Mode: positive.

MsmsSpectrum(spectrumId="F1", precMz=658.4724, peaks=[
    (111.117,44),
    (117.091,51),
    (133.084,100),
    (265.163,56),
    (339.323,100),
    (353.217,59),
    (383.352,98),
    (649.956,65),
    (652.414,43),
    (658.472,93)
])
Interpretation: Tentative composition C32H68NO12+. Estimated probability 0.58. Observed at 1919 s.

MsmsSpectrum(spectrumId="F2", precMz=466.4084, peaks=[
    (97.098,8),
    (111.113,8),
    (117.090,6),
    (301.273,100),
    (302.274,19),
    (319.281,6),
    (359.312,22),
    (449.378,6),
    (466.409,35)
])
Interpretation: Ion C25H56NO6+, likely [M+NH4]+ of C25H52O6; structure open. Some main peaks are unassigned, so the spectrum may be mixed. Observed at 1932 s.

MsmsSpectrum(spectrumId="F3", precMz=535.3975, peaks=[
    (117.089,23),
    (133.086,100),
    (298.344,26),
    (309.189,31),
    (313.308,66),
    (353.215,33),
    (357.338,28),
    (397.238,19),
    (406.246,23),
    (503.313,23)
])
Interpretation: Tentative composition C32H55O6+. Estimated probability 0.60. Observed at 1933 s.

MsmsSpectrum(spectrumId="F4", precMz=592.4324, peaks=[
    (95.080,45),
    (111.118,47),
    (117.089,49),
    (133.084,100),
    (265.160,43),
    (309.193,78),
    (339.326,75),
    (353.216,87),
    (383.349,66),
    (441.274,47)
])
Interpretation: By mass alone: 111.118 C8H15+. No formula scored well. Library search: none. Observed at 1934 s.

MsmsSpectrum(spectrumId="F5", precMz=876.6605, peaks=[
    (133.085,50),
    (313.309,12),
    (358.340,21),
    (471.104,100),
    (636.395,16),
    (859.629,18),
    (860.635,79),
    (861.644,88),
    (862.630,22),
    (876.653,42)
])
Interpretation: Losses from the precursor: NH3 to 859.629. No formula scored well. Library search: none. Observed at 1951 s.

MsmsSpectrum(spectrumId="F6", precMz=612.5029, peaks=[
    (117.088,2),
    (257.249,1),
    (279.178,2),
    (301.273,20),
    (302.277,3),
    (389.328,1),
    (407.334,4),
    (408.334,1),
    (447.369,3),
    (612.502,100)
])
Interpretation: Tentative composition C32H70NO9+. Estimated probability 0.69. Observed at 1951 s.

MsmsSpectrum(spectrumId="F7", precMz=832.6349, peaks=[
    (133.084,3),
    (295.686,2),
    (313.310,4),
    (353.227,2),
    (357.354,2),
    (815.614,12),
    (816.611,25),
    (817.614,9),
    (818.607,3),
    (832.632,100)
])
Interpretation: Ion C42H90NO14+, likely [M+NH4]+ of C42H86O14; structure open. Observed at 1953 s.

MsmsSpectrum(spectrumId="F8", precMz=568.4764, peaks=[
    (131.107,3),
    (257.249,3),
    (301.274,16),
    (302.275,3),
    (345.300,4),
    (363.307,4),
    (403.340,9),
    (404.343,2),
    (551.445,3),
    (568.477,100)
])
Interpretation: Losses from the precursor: NH3 to 551.445. Ion C30H66NO8+, likely [M+NH4]+ of C30H62O8; structure open. Likely class: Organooxygen compounds. Estimated probability 0.84. Observed at 1962 s.

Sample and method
Sample origin: Bacteria (unidentified marine isolate)
MS platform: micrOTOF-Q II
Study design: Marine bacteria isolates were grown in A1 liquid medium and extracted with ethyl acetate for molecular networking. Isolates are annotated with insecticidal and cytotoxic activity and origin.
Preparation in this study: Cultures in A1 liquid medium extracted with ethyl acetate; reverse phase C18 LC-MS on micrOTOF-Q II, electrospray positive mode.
Sample: extract: ethyl acetate; method: C18 reverse phase, ESI positive, micrOTOF-Q II; medium: A1 liquid medium; material: bacterial culture extract; insecticidal activity class: C
Dataset: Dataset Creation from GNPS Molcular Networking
Keywords: Marine, Bacteria
Repository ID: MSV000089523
